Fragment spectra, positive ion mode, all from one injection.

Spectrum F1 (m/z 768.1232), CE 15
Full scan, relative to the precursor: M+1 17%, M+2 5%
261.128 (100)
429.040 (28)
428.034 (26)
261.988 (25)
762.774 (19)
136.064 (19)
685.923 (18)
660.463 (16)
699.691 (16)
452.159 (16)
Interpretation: [M+H]+ of C21H36N7O16P3S; best candidate, uncertain: Coenzyme a, CC(C)(COP(=O)(O)OP(=O)(O)OCC1OC(n2cnc3c(N)ncnc32)C(O)C1OP(=O)(O)O)C(O)C(=O)NCCC(=O)NCCS. Class: Purine nucleotides. Observed at 2.0 min.
Structure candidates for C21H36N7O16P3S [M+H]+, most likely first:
- Coenzyme a, CC(C)(COP(=O)(O)OP(=O)(O)OCC1OC(n2cnc3c(N)ncnc32)C(O)C1OP(=O)(O)O)C(O)C(=O)NCCC(=O)NCCS: 0.56
- CC(C)(CC(O)C(=O)NCCC(=O)NCCS)OP(=O)(O)OP(=O)(O)OCC1OC(n2cnc3c(N)ncnc32)C(O)C1OP(=O)(O)O: 0.14
- CC(C)(COP(=O)(O)OP(=O)(O)OCC1OC(n2cnc3c(N)ncnc32)C(OP(=O)(O)O)C1O)C(O)C(=O)NCCC(=O)NCCS: 0.07
- CC(C)(COP(=O)(OCC1OC(n2cnc3c(N)ncnc32)C(O)C1OP(=O)(O)O)OP(=O)(O)O)C(O)C(=O)NCCC(=O)NCCS: 0.03
- other: 0.20

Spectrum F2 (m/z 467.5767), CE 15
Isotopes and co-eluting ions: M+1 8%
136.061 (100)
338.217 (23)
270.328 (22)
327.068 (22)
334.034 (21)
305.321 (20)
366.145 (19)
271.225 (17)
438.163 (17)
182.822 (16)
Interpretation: Likely multiply charged ion. Another ion of the same compound would help confirm this. Observed at 2.1 min.

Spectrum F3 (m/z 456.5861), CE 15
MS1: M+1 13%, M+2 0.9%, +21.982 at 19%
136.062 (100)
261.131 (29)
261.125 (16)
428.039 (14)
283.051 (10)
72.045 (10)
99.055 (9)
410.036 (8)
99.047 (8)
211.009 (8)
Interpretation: Unknown. Observed at 2.3 min.

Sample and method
Mass spectrometer: Waters SYNAPT G2-S
